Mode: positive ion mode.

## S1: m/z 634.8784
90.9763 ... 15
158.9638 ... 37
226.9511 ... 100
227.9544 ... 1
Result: Likely inorganic or metal-containing ion. Estimated probability 0.80. tR 0.6 min.

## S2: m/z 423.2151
126.1274 ... 100 = C8H16N+
127.1307 ... 8
359.2169 ... 59 = C17H31N2O6+ loss of CH4OS
360.2201 ... 11
423.2153 ... 3 = C18H35N2O7S+ (precursor)
Result: [M+H]+ of C18H34N2O7S; a weak lead is Lincomycin sulfoxide, CCCC1CC(C(=O)NC(C(C)O)C2OC([S+](C)[O-])C(O)C(O)C2O)N(C)C1 or something close to it. Estimated probability 0.51. tR 0.6 min.
Candidates for C18H34N2O7S [M+H]+, with the chance of each: 32% Lincomycin sulfoxide, CCCC1CC(C(=O)NC(C(C)O)C2OC([S+](C)[O-])C(O)C(O)C2O)N(C)C1; 4% CCCC1CC(NC(=O)C(C(C)O)C2OC([S+](C)[O-])C(O)C(O)C2O)N(C)C1; 64% none of these

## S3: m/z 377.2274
112.1118 ... 3
126.1273 ... 100 = C8H16N+
345.2015 ... 1
359.2167 ... 26 = C17H31N2O6+ loss of H2O
377.2273 ... 54 = C17H33N2O7+ (precursor)
Result: Tentative composition C17H33N2O7+. Estimated probability 0.68. tR 0.6 min.
Candidates for C17H32N2O7 [M+H]+, with the chance of each: 23% CCCC1CC(C(=O)NC(C(C)O)C2OC(O)C(O)C(O)C2O)N(C)C1; 77% none of these

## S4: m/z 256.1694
58.8945 ... 5
149.9924 ... 6
160.1395 ... 5
167.0851 ... 100 = C13H11+ loss of C4H11NO
200.0762 ... 12
201.2214 ... 5
208.7594 ... 5
Result: Composition C17H22NO+; not identified further. A better scan would help confirm this. Estimated probability 0.97. tR 0.8 min.

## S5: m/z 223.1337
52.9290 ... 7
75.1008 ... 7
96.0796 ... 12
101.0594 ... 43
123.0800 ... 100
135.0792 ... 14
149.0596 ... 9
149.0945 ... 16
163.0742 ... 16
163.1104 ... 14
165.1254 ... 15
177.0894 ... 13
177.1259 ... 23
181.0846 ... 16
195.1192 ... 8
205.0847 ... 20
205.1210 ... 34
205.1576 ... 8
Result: Small ions: 123.0800 C8H11O+, 101.0594 C5H9O2+. tR 1.1 min.

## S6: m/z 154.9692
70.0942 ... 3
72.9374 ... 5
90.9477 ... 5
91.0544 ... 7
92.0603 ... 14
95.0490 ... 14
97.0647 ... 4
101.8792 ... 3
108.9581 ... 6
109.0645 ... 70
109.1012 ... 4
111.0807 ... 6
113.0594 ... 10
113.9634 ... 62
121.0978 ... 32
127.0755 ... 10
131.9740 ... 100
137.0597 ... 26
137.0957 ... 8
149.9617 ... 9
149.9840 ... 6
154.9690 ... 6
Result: Likely inorganic or metal-containing ion. Estimated probability 0.80. tR 1.7 min.

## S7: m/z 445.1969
124.0366 ... 8 = C4H7NNaO2+
126.1274 ... 4 = C8H16N+
191.1153 ... 7 = C9H16N2NaO+
193.1308 ... 19 = C9H18N2NaO+
194.1145 ... 7 = C9H17NNaO2+
249.1570 ... 15 = C12H22N2NaO2+ loss of C6H12O5S
250.1655 ... 3
263.1727 ... 16 = C13H24N2NaO2+ loss of C5H10O5S
265.1518 ... 5 = C12H22N2NaO3+ loss of C6H12O4S
279.1684 ... 5 = C15H23N2O3+ loss of C3H11NaO4S
282.1546 ... 11 = C11H24NO7+ loss of C7H10NNaS
291.1669 ... 7 = C14H24N2NaO3+ loss of C4H10O4S
293.1829 ... 26 = C14H26N2NaO3+ loss of C4H8O4S
309.1779 ... 17 = C14H26N2NaO4+ loss of C4H8O3S
321.1782 ... 3 = C15H26N2NaO4+ loss of C3H8O3S
337.1736 ... 27
337.2095 ... 6
353.2038 ... 10 = C16H30N2NaO5+ loss of C2H4O2S
365.2042 ... 24 = C17H30N2NaO5+ loss of CH4O2S
381.1988 ... 61 = C17H30N2NaO6+ loss of CH4OS
383.2154 ... 3 = C17H32N2NaO6+ loss of CH2OS
445.1969 ... 100 = C18H34N2NaO7S+ (precursor)
Result: [M+Na]+ of C18H34N2O7S; a weak lead is Lincomycin sulfoxide, CCCC1CC(C(=O)NC(C(C)O)C2OC([S+](C)[O-])C(O)C(O)C2O)N(C)C1 or something close to it. Class: Carboxylic acids and derivatives. Estimated probability 0.51. tR 2.0 min.
Candidates for C18H34N2O7S [M+Na]+, with the chance of each: 46% Lincomycin sulfoxide, CCCC1CC(C(=O)NC(C(C)O)C2OC([S+](C)[O-])C(O)C(O)C2O)N(C)C1; 54% none of these

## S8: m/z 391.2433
126.1274 ... 100 = C8H16N+
149.0231 ... 2
359.2168 ... 16 = C17H31N2O6+ loss of CH4O
373.2328 ... 4
391.2431 ... 36 = C18H35N2O7+ (precursor)
Result: C18H35N2O7+; most likely C18H34N2O7 as [M+H]+. No structure assigned. Estimated probability 0.82. tR 2.2 min.
Candidates for C18H34N2O7 [M+H]+, with the chance of each: 20% CCCC1CC(C(=O)NC(C(C)O)C2OC(OC)C(O)C(O)C2O)N(C)C1 (in silico); 80% none of these

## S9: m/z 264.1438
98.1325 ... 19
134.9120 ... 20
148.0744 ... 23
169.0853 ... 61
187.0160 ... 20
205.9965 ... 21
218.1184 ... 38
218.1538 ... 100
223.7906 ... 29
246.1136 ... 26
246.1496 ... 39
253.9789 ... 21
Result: Tentative composition C11H22NO6+. Another ion of the same compound would help confirm this. tR 2.6 min.

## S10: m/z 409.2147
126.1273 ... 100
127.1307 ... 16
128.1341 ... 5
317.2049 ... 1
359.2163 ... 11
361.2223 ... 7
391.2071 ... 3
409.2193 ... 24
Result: Small ions: 126.1273 C8H16N+. Candidate ion formulas, none certain: C21H33N2O4S+, score 0.11. tR 2.7 min.

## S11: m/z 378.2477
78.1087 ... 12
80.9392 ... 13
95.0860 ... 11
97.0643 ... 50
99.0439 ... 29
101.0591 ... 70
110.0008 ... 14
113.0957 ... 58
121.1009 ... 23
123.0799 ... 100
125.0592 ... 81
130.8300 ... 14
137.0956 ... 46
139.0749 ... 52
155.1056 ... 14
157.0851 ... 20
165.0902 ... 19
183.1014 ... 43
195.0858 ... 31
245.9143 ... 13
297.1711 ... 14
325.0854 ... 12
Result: Candidate ion formulas, none certain: C18H36NO7+, score 0.70. The first would be C18H32O7 as [M+NH4]+. Assuming C18H36NO7+: main product ions: 195.0858 C7H15O6+, 183.1014 C10H15O3+, 165.0902 C10H13O2+, 157.0851 C8H13O3+, 155.1056 C9H15O2+, 139.0749 C8H11O2+, 137.0956 C9H13O+, 125.0592 C7H9O2+, 123.0799 C8H11O+, 121.1009 C9H13+, 113.0957 C7H13O+, 101.0591 C5H9O2+, 99.0439 C5H7O2+, 97.0643 C6H9O+, 95.0860 C7H11+. tR 2.8 min.

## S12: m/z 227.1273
97.0643 ... 6 = C6H9O+ loss of C6H10O3
100.1116 ... 69
109.0642 ... 23 = C7H9O+ loss of C5H10O3
111.0431 ... 7 = C6H7O2+ loss of C6H12O2
113.0592 ... 11 = C6H9O2+ loss of C6H10O2
121.1008 ... 29 = C9H13+ loss of C3H6O4
123.0800 ... 100 = C8H11O+ loss of C4H8O3
135.0799 ... 21 = C9H11O+ loss of C3H8O3
139.1114 ... 11 = C9H15O+ loss of C3H4O3
145.1010 ... 7 = C11H13+ loss of CH6O4
149.0957 ... 37 = C10H13O+ loss of C2H6O3
163.1113 ... 31 = C11H15O+ loss of CH2O2 + H2O
167.0699 ... 5 = C9H11O3+ loss of C3H8O
167.1055 ... 6 = C10H15O2+ loss of C2H4O2
169.0854 ... 93 = C9H13O3+ loss of C3H6O
173.0956 ... 12 = C12H13O+ loss of 3 H2O
175.0271 ... 10
181.1216 ... 9 = C11H17O2+ loss of CH2O2
191.1060 ... 43 = C12H15O2+ loss of 2 H2O
209.1164 ... 15 = C12H17O3+ loss of H2O
209.1642 ... 45
227.1255 ... 63 = C12H19O4+ (precursor)
Result: C12H19O4+; most likely C12H18O4 as [M+H]+. No structure assigned. Estimated probability 0.82. tR 2.9 min.

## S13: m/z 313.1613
80.0234 ... 2
95.0466 ... 3 = C4H8NaO+
123.0412 ... 11
125.0210 ... 2
137.0573 ... 3
138.0644 ... 7
153.0531 ... 1
155.0678 ... 2
170.0551 ... 2
181.0829 ... 73 = C8H14NaO3+ loss of C6H12O3
183.0622 ... 31 = C7H12NaO4+ loss of C7H14O2
195.0617 ... 5 = C8H12NaO4+ loss of C6H14O2
195.0987 ... 8 = C9H16NaO3+ loss of C5H10O3
209.0777 ... 17 = C9H14NaO4+ loss of C5H12O2
211.1311 ... 2
225.0737 ... 2
251.1268 ... 2
255.1196 ... 7 = C11H20NaO5+ loss of C3H6O
283.1156 ... 3
295.0798 ... 2
295.1157 ... 4
313.1627 ... 100 = C14H26NaO6+ (precursor)
Result: C14H26NaO6+; most likely C14H26O6 as [M+Na]+. No structure assigned. Estimated probability 0.87. tR 3.0 min.

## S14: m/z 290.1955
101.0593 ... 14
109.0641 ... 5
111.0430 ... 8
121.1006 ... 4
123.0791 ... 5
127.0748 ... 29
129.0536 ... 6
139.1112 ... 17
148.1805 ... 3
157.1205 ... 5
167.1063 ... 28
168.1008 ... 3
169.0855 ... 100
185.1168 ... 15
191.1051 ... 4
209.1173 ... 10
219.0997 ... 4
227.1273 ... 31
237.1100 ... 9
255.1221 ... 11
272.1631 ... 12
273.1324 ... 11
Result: Tentative composition C14H28NO5+. tR 3.1 min.

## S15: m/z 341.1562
95.0459 ... 2
111.0050 ... 2
123.0414 ... 2
138.0645 ... 3
170.0546 ... 2
181.0832 ... 7 = C8H14NaO3+ loss of C7H12O4
183.0623 ... 40 = C7H12NaO4+ loss of C8H14O3
191.0686 ... 2
193.1199 ... 4
198.0494 ... 2
209.0779 ... 100 = C9H14NaO4+ loss of C6H12O3
223.0926 ... 2
227.0884 ... 2
235.1299 ... 3
253.1029 ... 2
263.1252 ... 2
279.1193 ... 3
283.0790 ... 2
283.1148 ... 2
311.1094 ... 5 = C13H20NaO7+ loss of C2H6
323.1084 ... 3
341.1555 ... 88 = C15H26NaO7+ (precursor)
Result: C15H26NaO7+; most likely C15H26O7 as [M+Na]+. No structure assigned. Estimated probability 0.78. tR 3.1 min.

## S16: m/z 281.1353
123.0414 ... 2
125.0205 ... 5 = C4H6NaO3+ loss of C9H16O2
161.0938 ... 1
179.1039 ... 9 = C9H16NaO2+ loss of C4H6O3
193.0840 ... 1
219.1353 ... 2
223.0935 ... 64 = C10H16NaO4+ loss of C3H6O
235.0940 ... 3 = C11H16NaO4+ loss of C2H6O
263.0881 ... 2
263.1259 ... 2
281.1352 ... 100 = C13H22NaO5+ (precursor)
Result: C13H22NaO5+; most likely C13H22O5 as [M+Na]+. No structure assigned. Estimated probability 0.85. tR 3.1 min.

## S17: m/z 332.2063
101.0595 ... 17 = C5H9O2+
103.0383 ... 7 = C4H7O3+
109.0644 ... 7 = C7H9O+
111.0434 ... 7 = C6H7O2+
125.0591 ... 6 = C7H9O2+
127.0750 ... 63 = C7H11O2+
139.1115 ... 25 = C9H15O+ loss of C7H15NO5
157.1218 ... 8 = C9H17O2+ loss of C7H13NO4
165.0907 ... 14 = C10H13O2+ loss of C6H17NO4
167.1067 ... 32 = C10H15O2+ loss of C6H15NO4
169.0855 ... 87 = C9H13O3+ loss of C7H17NO3
183.1015 ... 19 = C10H15O3+ loss of C6H15NO3
185.1169 ... 67 = C10H17O3+ loss of C6H13NO3
205.1216 ... 12 = C13H17O2+ loss of C3H13NO4
223.1315 ... 8 = C13H19O3+ loss of C3H11NO3
233.1160 ... 6 = C14H17O3+ loss of C2H13NO3
241.1436 ... 6 = C13H21O4+ loss of C3H9NO2
251.1274 ... 31 = C14H19O4+ loss of C2H11NO2
269.1382 ... 32 = C14H21O5+ loss of C2H9NO
287.0791 ... 7
287.1484 ... 16 = C14H23O6+ loss of C2H7N
332.2069 ... 100 = C16H30NO6+ (precursor)
Result: C16H30NO6+; most likely C16H26O6 as [M+NH4]+. No structure assigned. Estimated probability 0.82. tR 3.1 min.

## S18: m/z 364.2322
97.0643 ... 36 = C6H9O+
101.0592 ... 100 = C5H9O2+
109.0643 ... 66 = C7H9O+
111.0436 ... 13 = C6H7O2+
115.0748 ... 91 = C6H11O2+
123.0799 ... 62 = C8H11O+
125.0592 ... 64 = C7H9O2+
127.0752 ... 13 = C7H11O2+
135.0436 ... 7 = C8H7O2+
139.0753 ... 9 = C8H11O2+
141.0907 ... 14 = C8H13O2+
143.0700 ... 8 = C7H11O3+
153.0544 ... 10 = C8H9O3+
155.1063 ... 9 = C9H15O2+
167.0696 ... 8 = C9H11O3+ loss of C8H23NO4
169.0853 ... 81 = C9H13O3+ loss of C8H21NO4
185.0820 ... 11 = C12H11NO+•
205.1223 ... 14
209.1166 ... 12
233.1174 ... 9
251.1257 ... 21
346.1991 ... 14
Result: C17H34NO7+; most likely C17H30O7 as [M+NH4]+. No structure assigned. Estimated probability 0.89. tR 3.3 min.

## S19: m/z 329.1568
80.0231 ... 2
83.0103 ... 2
95.0465 ... 5 = C4H8NaO+
123.0413 ... 22
125.0205 ... 7 = C4H6NaO3+
136.0490 ... 2
137.0570 ... 27 = C6H10NaO2+ loss of C8H16O5
138.0647 ... 6
155.0675 ... 2
165.0519 ... 6 = C7H10NaO3+ loss of C7H16O4
170.0540 ... 3
179.1048 ... 2
181.0835 ... 10 = C8H14NaO3+ loss of C6H12O4
183.0624 ... 50 = C7H12NaO4+ loss of C7H14O3
195.0988 ... 6 = C9H16NaO3+ loss of C5H10O4
197.0781 ... 82 = C8H14NaO4+ loss of C6H12O3
225.0723 ... 2
237.1090 ... 2
239.0886 ... 6 = C10H16NaO5+ loss of C4H10O2
255.1198 ... 61 = C11H20NaO5+ loss of C3H6O2
299.1082 ... 3
329.1565 ... 100 = C14H26NaO7+ (precursor)
Result: C14H26NaO7+; most likely C14H26O7 as [M+Na]+. No structure assigned. Estimated probability 0.81. tR 3.4 min.

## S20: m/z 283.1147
111.0052 ... 2
119.0490 ... 4 = C8H7O+ loss of C4H13NaO5
121.0619 ... 3
123.0410 ... 5
123.0794 ... 3
125.0206 ... 4 = C4H6NaO3+ loss of C8H14O3
137.0594 ... 2
155.0675 ... 3
169.0850 ... 3
177.0891 ... 3
179.0668 ... 3
195.0989 ... 6 = C9H16NaO3+ loss of C3H4O3
207.1006 ... 2
209.0778 ... 87 = C9H14NaO4+ loss of C3H6O2
223.0941 ... 2
225.1106 ... 3
237.1093 ... 10 = C11H18NaO4+ loss of CH2O2
251.0884 ... 2
260.0568 ... 7
265.1044 ... 6 = C12H18NaO5+ loss of H2O
265.1400 ... 3
283.1142 ... 100 = C12H20NaO6+ (precursor)
Result: C12H20NaO6+; most likely C12H20O6 as [M+Na]+. No structure assigned. Estimated probability 0.76. tR 3.5 min.

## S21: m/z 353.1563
111.0049 ... 1
167.0679 ... 2
177.1247 ... 2
191.0674 ... 1
209.0780 ... 22 = C9H14NaO4+ loss of C7H12O3
223.0937 ... 2
247.1299 ... 8 = C13H20NaO3+ loss of C3H6O4
265.1404 ... 62 = C13H22NaO4+ loss of C3H4O3
291.1558 ... 1
295.1140 ... 1
307.1500 ... 1
317.1354 ... 1
335.1456 ... 5 = C16H24NaO6+ loss of H2O
353.1560 ... 100 = C16H26NaO7+ (precursor)
Result: C16H26NaO7+; most likely C16H26O7 as [M+Na]+. No structure assigned. Estimated probability 0.84. tR 3.7 min.

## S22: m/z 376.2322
57.9779 ... 2
68.0020 ... 2
70.0931 ... 2
87.0506 ... 3
97.0648 ... 5 = C6H9O+
101.0598 ... 7 = C5H9O2+
109.0648 ... 8 = C7H9O+
119.8839 ... 3
123.0805 ... 6 = C8H11O+
125.8775 ... 2
139.0757 ... 5 = C8H11O2+
166.0683 ... 3
167.0709 ... 3
169.0855 ... 100 = C9H13O3+
185.8254 ... 3
219.1182 ... 3
267.1604 ... 5
295.1541 ... 5 = C16H23O5+ loss of C2H11NO2
299.1504 ... 7
313.1649 ... 7
338.7666 ... 3
376.2338 ... 36 = C18H34NO7+ (precursor)
Result: C18H34NO7+; most likely C18H30O7 as [M+NH4]+. No structure assigned. Estimated probability 0.76. tR 3.7 min.

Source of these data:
Acquired on: LTQ Orbitrap Elite
Run type: standard
Material: sea spray aerosol on filter
Project: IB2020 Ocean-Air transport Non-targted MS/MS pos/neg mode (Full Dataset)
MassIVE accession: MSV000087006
